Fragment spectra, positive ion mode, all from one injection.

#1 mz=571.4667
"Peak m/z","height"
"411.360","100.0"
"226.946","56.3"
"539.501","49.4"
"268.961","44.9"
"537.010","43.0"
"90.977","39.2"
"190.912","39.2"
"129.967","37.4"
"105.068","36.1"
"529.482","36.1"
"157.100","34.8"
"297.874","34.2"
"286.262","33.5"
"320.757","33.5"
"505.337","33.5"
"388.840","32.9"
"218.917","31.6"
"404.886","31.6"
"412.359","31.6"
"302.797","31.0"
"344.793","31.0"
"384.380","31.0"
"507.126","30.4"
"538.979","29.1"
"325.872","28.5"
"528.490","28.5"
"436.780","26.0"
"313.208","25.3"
Ion formula probably C37H63O4+. This scan alone may not settle the call. Much of the strong signal is not assigned to this ion. Elutes at 593 s.

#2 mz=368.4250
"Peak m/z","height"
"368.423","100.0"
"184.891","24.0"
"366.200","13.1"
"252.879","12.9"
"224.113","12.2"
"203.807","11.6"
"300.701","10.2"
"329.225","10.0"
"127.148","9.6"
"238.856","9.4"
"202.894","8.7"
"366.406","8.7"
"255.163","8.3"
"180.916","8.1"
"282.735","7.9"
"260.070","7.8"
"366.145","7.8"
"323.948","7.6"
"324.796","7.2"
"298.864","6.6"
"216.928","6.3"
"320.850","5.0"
Ion formula probably C25H54N+. Elutes at 584 s.

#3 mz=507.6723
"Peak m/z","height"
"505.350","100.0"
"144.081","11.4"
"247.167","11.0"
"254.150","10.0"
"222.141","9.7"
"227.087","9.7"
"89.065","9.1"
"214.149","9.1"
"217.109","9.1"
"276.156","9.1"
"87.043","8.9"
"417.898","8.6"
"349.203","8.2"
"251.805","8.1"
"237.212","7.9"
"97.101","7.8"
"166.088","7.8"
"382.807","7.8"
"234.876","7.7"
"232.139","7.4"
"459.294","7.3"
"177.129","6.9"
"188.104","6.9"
Small ions: 144.081 C10H10N+, 97.101 C7H13+. No formula scored well. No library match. Elutes at 505 s.

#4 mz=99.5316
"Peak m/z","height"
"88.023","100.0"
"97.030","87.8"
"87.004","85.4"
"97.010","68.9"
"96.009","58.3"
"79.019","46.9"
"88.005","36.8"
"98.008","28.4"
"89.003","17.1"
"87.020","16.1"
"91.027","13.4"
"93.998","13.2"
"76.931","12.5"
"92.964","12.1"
No formula scored well. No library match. Elutes at 600 s.

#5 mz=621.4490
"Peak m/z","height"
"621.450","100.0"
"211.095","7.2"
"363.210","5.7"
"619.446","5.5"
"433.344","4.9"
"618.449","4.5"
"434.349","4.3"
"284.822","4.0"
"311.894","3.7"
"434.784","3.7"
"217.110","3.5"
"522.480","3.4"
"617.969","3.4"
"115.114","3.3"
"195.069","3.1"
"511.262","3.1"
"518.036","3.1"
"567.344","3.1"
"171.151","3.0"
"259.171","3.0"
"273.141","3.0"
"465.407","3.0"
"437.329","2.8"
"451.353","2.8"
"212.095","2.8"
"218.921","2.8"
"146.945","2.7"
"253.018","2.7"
Ion formula probably C38H62NaO5+. This ion alone may not settle the call. Elutes at 577 s.

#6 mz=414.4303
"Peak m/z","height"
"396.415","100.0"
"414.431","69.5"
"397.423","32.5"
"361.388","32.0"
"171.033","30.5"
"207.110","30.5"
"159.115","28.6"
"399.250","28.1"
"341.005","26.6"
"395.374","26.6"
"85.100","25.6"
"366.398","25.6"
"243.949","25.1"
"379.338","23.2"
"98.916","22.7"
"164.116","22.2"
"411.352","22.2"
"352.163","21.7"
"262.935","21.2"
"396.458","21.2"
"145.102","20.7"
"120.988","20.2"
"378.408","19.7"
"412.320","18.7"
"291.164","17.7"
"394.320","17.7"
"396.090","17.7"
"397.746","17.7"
Ion formula probably C26H56NO2+. Much of the strong signal is not assigned to this ion. Elutes at 530 s.

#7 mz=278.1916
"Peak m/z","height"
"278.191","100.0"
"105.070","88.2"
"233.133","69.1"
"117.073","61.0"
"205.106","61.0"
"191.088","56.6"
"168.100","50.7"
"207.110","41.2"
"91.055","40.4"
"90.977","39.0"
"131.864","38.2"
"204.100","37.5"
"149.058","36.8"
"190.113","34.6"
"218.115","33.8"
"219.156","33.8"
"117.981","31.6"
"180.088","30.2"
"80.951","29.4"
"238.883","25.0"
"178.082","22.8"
Ion formula probably C20H24N+. Much of the strong signal is not assigned to this ion. Elutes at 596 s.

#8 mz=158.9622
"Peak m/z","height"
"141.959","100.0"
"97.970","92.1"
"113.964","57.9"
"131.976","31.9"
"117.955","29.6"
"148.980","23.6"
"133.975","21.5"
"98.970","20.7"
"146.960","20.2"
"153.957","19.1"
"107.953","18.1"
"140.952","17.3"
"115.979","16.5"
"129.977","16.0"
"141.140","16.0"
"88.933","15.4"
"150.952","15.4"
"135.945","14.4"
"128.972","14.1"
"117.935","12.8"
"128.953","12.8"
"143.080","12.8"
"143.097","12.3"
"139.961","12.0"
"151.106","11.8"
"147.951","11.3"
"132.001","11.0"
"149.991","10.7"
Precursor loses H2O to 140.952, CH2O to 128.953. No formula scored well. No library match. Elutes at 600 s.

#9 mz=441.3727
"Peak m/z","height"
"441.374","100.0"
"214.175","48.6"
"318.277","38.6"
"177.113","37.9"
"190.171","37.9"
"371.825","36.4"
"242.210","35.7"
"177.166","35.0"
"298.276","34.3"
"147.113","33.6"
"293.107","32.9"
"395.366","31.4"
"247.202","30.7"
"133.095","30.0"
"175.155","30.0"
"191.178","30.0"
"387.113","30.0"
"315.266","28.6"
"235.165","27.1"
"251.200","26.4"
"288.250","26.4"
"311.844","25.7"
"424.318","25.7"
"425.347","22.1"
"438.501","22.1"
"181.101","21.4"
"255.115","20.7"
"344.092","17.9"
Ion formula probably C30H49O2+. Much of the strong signal is not assigned to this ion. Elutes at 507 s.

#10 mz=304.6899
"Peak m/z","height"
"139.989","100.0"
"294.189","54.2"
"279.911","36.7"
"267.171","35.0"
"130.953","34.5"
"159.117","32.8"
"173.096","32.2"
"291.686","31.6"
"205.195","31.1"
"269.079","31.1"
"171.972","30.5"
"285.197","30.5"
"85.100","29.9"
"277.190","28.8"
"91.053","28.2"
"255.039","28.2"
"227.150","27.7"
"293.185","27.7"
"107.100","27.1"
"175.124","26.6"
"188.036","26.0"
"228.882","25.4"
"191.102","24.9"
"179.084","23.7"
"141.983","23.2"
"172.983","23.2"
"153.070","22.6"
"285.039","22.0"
Small ions: 85.100 C6H13+. No formula scored well. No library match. Elutes at 536 s.

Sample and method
Organism listed for the study: Homo sapiens
Mass spectrometer: maXis
Preparation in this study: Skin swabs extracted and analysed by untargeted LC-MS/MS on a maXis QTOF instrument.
Dataset: Skin psoriasis molecular cartography study - full data - Subject 1-22
